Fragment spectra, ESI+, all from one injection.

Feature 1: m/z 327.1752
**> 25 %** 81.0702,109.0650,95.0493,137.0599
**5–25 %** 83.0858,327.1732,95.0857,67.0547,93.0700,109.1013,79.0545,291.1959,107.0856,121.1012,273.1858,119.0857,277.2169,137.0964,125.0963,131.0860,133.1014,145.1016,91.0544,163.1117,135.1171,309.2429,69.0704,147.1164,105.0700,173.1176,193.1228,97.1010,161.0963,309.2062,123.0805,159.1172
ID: Candidate ion formulas, none certain: C24H23O+ (82% of fragment height). If C24H23O+: main product ions: 163.1117 C11H15O+, 161.0963 C11H13O+, 159.1172 C12H15+, 147.1164 C11H15+, 145.1016 C11H13+, 137.0964 C9H13O+, 135.1171 C10H15+, 133.1014 C10H13+, 131.0860 C10H11+, 125.0963 C8H13O+, 123.0805 C8H11O+, 121.1012 C9H13+, 119.0857 C9H11+, 109.1013 C8H13+, 109.0650 C7H9O+, 107.0856 C8H11+, 105.0700 C8H9+, 97.1010 C7H13+, 95.0857 C7H11+, 95.0493 C6H7O+, 93.0700 C7H9+, 91.0544 C7H7+, 83.0858 C6H11+, 81.0702 C6H9+, 79.0545 C6H7+, 69.0704 C5H9+, 67.0547 C5H7+. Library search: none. RT = 10.1 min

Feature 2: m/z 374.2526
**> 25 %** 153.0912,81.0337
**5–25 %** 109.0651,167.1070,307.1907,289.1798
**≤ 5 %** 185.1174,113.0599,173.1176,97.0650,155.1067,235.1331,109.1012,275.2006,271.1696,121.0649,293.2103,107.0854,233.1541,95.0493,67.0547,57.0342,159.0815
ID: By mass alone: 167.1070 C10H15O2+, 109.0651 C7H9O+, 81.0337 C5H5O+. No confident formula. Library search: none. RT = 9.0 min

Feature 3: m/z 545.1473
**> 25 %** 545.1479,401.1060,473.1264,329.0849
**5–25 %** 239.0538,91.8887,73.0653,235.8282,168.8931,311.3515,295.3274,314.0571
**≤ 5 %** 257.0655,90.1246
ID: Tentatively CC(O)C(=O)OC(C)C(=O)OC(C)C(=O)OC(C)C(=O)OC(C)C(=O)OC(C)C(=O)OC(C)C(=O)O (C21H30O15, [M+Na]+). RT = 9.9 min.
Fragment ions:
- m/z 73.0653 C4H9O+
- m/z 239.0538 C9H12NaO6+
- m/z 257.0655 C11H13O7+
- m/z 329.0849 C12H18NaO9+
- m/z 401.1060 C15H22NaO11+
- m/z 473.1264 C18H26NaO13+ loss of C3H4O2
- m/z 545.1479 C21H30NaO15+ (precursor)
Candidates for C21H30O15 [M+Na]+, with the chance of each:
- CC(O)C(=O)OC(C)C(=O)OC(C)C(=O)OC(C)C(=O)OC(C)C(=O)OC(C)C(=O)OC(C)C(=O)O 66%
- not listed 34%

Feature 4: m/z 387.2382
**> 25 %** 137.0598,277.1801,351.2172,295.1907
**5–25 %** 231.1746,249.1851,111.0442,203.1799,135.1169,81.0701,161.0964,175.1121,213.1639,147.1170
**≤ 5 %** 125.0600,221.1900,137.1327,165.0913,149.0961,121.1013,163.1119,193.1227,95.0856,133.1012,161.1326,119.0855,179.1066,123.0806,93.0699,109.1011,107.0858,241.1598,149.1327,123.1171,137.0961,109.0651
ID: Ion C20H35O7+, likely [M+H]+ of C20H34O7; structure open. RT = 9.7 min.
Fragment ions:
- m/z 81.0701 C6H9+
- m/z 111.0442 C6H7O2+
- m/z 125.0600 C7H9O2+
- m/z 135.1169 C10H15+
- m/z 137.0598 C8H9O2+
- m/z 137.1327 C10H17+
- m/z 147.1170 C11H15+
- m/z 149.0961 C10H13O+
- m/z 161.0964 C11H13O+
- m/z 165.0913 C10H13O2+
- m/z 175.1121 C12H15O+
- m/z 203.1799 C15H23+
- m/z 221.1900 C15H25O+
- m/z 249.1851 C16H25O2+
- m/z 277.1801 C17H25O3+
- m/z 295.1907 C17H27O4+ loss of C3H8O3
- m/z 351.2172 C20H31O5+ loss of 2 H2O
Candidates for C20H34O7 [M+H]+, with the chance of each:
- CC1=C(C)C(O)(CCCCCCCCCCC(=O)OCC(O)CO)OC1=O (in silico) 15%
- not listed 85%

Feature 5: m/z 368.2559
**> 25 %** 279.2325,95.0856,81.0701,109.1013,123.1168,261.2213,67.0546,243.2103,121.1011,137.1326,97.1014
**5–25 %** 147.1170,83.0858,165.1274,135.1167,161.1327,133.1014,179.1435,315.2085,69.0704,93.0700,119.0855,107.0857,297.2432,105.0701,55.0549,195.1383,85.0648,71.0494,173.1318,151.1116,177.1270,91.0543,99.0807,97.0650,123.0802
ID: By mass alone: 165.1274 C11H17O+, 161.1327 C12H17+, 151.1116 C10H15O+, 147.1170 C11H15+, 137.1326 C10H17+, 135.1167 C10H15+, 133.1014 C10H13+, 123.1168 C9H15+, 123.0802 C8H11O+, 121.1011 C9H13+, 119.0855 C9H11+, 109.1013 C8H13+, 107.0857 C8H11+, 105.0701 C8H9+, 99.0807 C6H11O+, 97.1014 C7H13+, 97.0650 C6H9O+, 95.0856 C7H11+, 93.0700 C7H9+, 91.0543 C7H7+, 85.0648 C5H9O+, 83.0858 C6H11+, 81.0701 C6H9+, 71.0494 C4H7O+, 69.0704 C5H9+, 67.0546 C5H7+. No confident formula. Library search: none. RT = 10.9 min

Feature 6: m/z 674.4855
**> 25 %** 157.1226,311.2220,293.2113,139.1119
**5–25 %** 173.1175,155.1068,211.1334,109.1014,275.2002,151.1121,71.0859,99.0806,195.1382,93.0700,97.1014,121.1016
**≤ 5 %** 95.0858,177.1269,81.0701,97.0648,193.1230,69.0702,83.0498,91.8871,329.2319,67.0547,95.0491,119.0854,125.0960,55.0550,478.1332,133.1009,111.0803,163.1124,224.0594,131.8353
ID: Tentative composition C36H68NO10+. RT = 9.7 min.
Fragment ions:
- m/z 69.0702 C5H9+
- m/z 71.0859 C5H11+
- m/z 81.0701 C6H9+
- m/z 93.0700 C7H9+
- m/z 95.0858 C7H11+
- m/z 97.0648 C6H9O+
- m/z 97.1014 C7H13+
- m/z 99.0806 C6H11O+
- m/z 109.1014 C8H13+
- m/z 121.1016 C9H13+
- m/z 139.1119 C9H15O+
- m/z 151.1121 C10H15O+
- m/z 155.1068 C9H15O2+
- m/z 157.1226 C9H17O2+
- m/z 173.1175 C9H17O3+
- m/z 177.1269 C12H17O+
- m/z 193.1230 C12H17O2+
- m/z 195.1382 C12H19O2+
- m/z 211.1334 C12H19O3+
- m/z 275.2002 C18H27O2+
- m/z 293.2113 C18H29O3+
- m/z 311.2220 C18H31O4+

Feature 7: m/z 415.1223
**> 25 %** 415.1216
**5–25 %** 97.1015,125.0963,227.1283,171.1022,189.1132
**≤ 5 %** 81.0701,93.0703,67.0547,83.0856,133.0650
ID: Ion C16H24NaO11+, likely [M+Na]+ of C16H24O11; structure open. This ion alone may not settle the call. RT = 9.5 min.
Fragment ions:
- m/z 67.0547 C5H7+
- m/z 81.0701 C6H9+
- m/z 83.0856 C6H11+
- m/z 93.0703 C7H9+
- m/z 97.1015 C7H13+
- m/z 125.0963 C8H13O+
- m/z 133.0650 C9H9O+
- m/z 171.1022 C9H15O3+
- m/z 189.1132 C9H17O4+
- m/z 227.1283 C12H19O4+
- m/z 415.1216 C16H24NaO11+ (precursor)

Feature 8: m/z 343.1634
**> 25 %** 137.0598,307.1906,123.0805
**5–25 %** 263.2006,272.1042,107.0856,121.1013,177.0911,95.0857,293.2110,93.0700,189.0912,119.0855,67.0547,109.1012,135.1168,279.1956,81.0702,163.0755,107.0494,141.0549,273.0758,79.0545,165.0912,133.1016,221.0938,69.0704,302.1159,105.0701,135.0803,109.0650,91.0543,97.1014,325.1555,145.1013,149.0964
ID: By mass alone: 149.0964 C10H13O+, 145.1013 C11H13+, 141.0549 C7H9O3+, 135.1168 C10H15+, 135.0803 C9H11O+, 133.1016 C10H13+, 123.0805 C8H11O+, 121.1013 C9H13+, 119.0855 C9H11+, 109.1012 C8H13+, 109.0650 C7H9O+, 107.0856 C8H11+, 107.0494 C7H7O+, 105.0701 C8H9+, 97.1014 C7H13+, 95.0857 C7H11+, 93.0700 C7H9+, 91.0543 C7H7+, 81.0702 C6H9+, 79.0545 C6H7+, 69.0704 C5H9+, 67.0547 C5H7+. No confident formula. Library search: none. RT = 10.2 min

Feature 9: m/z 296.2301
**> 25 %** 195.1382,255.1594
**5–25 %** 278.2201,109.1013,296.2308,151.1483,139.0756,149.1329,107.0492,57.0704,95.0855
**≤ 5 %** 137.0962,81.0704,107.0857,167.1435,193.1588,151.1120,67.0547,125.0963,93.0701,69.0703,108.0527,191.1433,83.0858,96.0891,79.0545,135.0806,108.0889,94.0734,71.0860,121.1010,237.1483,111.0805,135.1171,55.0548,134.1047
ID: Tentative composition C18H31O3+. What was isolated is the M+1 isotope of that ion. RT = 10.1 min

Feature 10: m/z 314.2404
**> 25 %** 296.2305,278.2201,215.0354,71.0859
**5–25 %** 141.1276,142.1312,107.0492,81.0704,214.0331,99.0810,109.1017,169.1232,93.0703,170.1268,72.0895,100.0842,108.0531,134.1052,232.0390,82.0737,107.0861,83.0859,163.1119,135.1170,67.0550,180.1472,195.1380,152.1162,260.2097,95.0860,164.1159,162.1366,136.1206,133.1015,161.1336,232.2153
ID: Tentative composition C18H33O4+. What was isolated is the M+1 isotope of that ion. RT = 10.1 min

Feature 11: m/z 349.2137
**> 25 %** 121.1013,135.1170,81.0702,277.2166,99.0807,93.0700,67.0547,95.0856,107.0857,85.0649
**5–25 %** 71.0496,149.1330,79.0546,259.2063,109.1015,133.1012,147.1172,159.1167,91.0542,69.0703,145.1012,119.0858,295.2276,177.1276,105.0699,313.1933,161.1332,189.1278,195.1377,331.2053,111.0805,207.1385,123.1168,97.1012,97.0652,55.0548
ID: Candidate ion formulas, none certain: C17H34O5P+ (89% of fragment height); C19H29N2O4+ (100% of fragment height). If right, neutral C17H33O5P, [M+H]+. If C17H34O5P+: fragments: 313.1933 C17H30O3P+, 195.1377 C12H19O2+, 189.1278 C13H17O+, 177.1276 C12H17O+, 161.1332 C12H17+, 159.1167 C12H15+, 149.1330 C11H17+, 147.1172 C11H15+, 145.1012 C11H13+, 135.1170 C10H15+, 133.1012 C10H13+, 123.1168 C9H15+, 121.1013 C9H13+, 119.0858 C9H11+, 111.0805 C7H11O+, 109.1015 C8H13+, 107.0857 C8H11+, 105.0699 C8H9+, 99.0807 C6H11O+, 97.1012 C7H13+, 97.0652 C6H9O+, 95.0856 C7H11+, 93.0700 C7H9+, 91.0542 C7H7+, 85.0649 C5H9O+, 81.0702 C6H9+, 79.0546 C6H7+, 71.0496 C4H7O+, 69.0703 C5H9+, 67.0547 C5H7+, 55.0548 C4H7+. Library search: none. RT = 10.5 min

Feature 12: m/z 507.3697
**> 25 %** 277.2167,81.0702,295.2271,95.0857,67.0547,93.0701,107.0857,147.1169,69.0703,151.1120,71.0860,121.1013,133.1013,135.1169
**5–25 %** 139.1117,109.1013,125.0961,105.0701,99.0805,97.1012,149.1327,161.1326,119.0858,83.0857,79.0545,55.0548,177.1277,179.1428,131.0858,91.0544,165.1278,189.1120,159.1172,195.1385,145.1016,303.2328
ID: Ion C30H51O6+, likely [M+H]+ of C30H50O6; structure open. RT = 9.1 min.
Fragment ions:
- m/z 55.0548 C4H7+
- m/z 67.0547 C5H7+
- m/z 69.0703 C5H9+
- m/z 71.0860 C5H11+
- m/z 79.0545 C6H7+
- m/z 81.0702 C6H9+
- m/z 83.0857 C6H11+
- m/z 91.0544 C7H7+
- m/z 93.0701 C7H9+
- m/z 95.0857 C7H11+
- m/z 97.1012 C7H13+
- m/z 99.0805 C6H11O+
- m/z 105.0701 C8H9+
- m/z 107.0857 C8H11+
- m/z 109.1013 C8H13+
- m/z 119.0858 C9H11+
- m/z 121.1013 C9H13+
- m/z 125.0961 C8H13O+
- m/z 131.0858 C10H11+
- m/z 133.1013 C10H13+
- m/z 135.1169 C10H15+
- m/z 139.1117 C9H15O+
- m/z 145.1016 C11H13+
- m/z 147.1169 C11H15+
- m/z 149.1327 C11H17+
- m/z 151.1120 C10H15O+
- m/z 159.1172 C12H15+
- m/z 161.1326 C12H17+
- m/z 165.1278 C11H17O+
- m/z 177.1277 C12H17O+
- m/z 179.1428 C12H19O+
- m/z 189.1120 C9H17O4+
- m/z 195.1385 C12H19O2+
- m/z 277.2167 C18H29O2+
- m/z 295.2271 C18H31O3+
- m/z 303.2328 C20H31O2+

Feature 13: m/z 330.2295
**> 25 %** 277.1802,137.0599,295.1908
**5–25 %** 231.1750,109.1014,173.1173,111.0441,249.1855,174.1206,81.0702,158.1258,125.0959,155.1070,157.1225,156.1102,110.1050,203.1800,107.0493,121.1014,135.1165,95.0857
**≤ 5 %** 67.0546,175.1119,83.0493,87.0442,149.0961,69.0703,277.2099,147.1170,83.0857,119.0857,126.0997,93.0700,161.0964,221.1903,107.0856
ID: Tentative composition C17H32NO5+. RT = 10.4 min.
Fragment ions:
- m/z 67.0546 C5H7+
- m/z 81.0702 C6H9+
- m/z 95.0857 C7H11+
- m/z 107.0493 C7H7O+
- m/z 109.1014 C8H13+
- m/z 111.0441 C6H7O2+
- m/z 121.1014 C9H13+
- m/z 125.0959 C8H13O+
- m/z 135.1165 C10H15+
- m/z 137.0599 C8H9O2+
- m/z 155.1070 C9H15O2+
- m/z 157.1225 C9H17O2+
- m/z 173.1173 C9H17O3+
- m/z 175.1119 C12H15O+
- m/z 203.1800 C15H23+
- m/z 231.1750 C16H23O+ loss of CH9NO4
- m/z 249.1855 C16H25O2+ loss of CH7NO3
- m/z 277.1802 C17H25O3+ loss of 2 H2O + NH3
- m/z 295.1908 C17H27O4+ loss of H2O + NH3

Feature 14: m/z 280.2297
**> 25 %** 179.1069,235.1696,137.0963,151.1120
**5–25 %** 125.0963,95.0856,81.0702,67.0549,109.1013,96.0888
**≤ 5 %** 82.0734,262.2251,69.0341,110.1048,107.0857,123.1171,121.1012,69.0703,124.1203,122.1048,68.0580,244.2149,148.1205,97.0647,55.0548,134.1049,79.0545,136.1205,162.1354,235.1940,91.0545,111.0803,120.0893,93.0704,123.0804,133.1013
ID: By mass alone: 67.0549 C5H7+. No confident formula. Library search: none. RT = 10.8 min

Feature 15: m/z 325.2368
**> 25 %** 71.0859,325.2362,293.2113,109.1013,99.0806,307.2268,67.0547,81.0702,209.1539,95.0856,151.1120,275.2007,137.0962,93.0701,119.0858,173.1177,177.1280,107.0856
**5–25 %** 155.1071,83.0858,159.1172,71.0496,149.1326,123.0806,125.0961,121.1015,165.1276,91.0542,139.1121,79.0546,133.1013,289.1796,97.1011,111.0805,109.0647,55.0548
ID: Tentatively the lipid FA 18:3;O2 methyl ester (C19H32O4, [M+H]+). RT = 10.9 min.
Fragment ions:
- m/z 55.0548 C4H7+
- m/z 67.0547 C5H7+
- m/z 71.0496 C4H7O+
- m/z 71.0859 C5H11+
- m/z 79.0546 C6H7+
- m/z 81.0702 C6H9+
- m/z 83.0858 C6H11+
- m/z 91.0542 C7H7+
- m/z 93.0701 C7H9+
- m/z 95.0856 C7H11+
- m/z 97.1011 C7H13+
- m/z 99.0806 C6H11O+
- m/z 107.0856 C8H11+
- m/z 109.0647 C7H9O+
- m/z 109.1013 C8H13+
- m/z 111.0805 C7H11O+
- m/z 119.0858 C9H11+
- m/z 121.1015 C9H13+
- m/z 123.0806 C8H11O+
- m/z 125.0961 C8H13O+
- m/z 133.1013 C10H13+
- m/z 137.0962 C9H13O+
- m/z 139.1121 C9H15O+
- m/z 149.1326 C11H17+
- m/z 151.1120 C10H15O+
- m/z 155.1071 C9H15O2+
- m/z 159.1172 C12H15+
- m/z 165.1276 C11H17O+
- m/z 173.1177 C9H17O3+
- m/z 177.1280 C12H17O+
- m/z 209.1539 C13H21O2+
- m/z 275.2007 C18H27O2+ loss of CH6O2
- m/z 293.2113 C18H29O3+ loss of CH4O
- m/z 307.2268 C19H31O3+ loss of H2O
- m/z 325.2362 C19H33O4+ (precursor)

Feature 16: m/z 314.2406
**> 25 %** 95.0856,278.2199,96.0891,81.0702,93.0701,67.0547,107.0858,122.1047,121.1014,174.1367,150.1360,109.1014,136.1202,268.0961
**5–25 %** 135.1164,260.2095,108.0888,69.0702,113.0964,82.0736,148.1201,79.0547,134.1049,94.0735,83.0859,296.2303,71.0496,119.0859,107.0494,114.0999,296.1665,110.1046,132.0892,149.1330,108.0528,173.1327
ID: Ion formula C18H33O4+; adduct and structure open. What was isolated is the M+1 isotope of that ion. RT = 10.8 min

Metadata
Organism or sample type: Bacteroides thetaiotaomicron
Acquired on: Q Exactive
Preparation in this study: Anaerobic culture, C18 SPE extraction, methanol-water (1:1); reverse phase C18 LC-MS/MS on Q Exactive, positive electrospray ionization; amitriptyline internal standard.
Extract: C18 SPE, methanol-water (1:1)
Treatment: Pickles extract
Method: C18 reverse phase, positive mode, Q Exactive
Medium: PSB
Strain: VPI-5482
Time: 0 h
Project: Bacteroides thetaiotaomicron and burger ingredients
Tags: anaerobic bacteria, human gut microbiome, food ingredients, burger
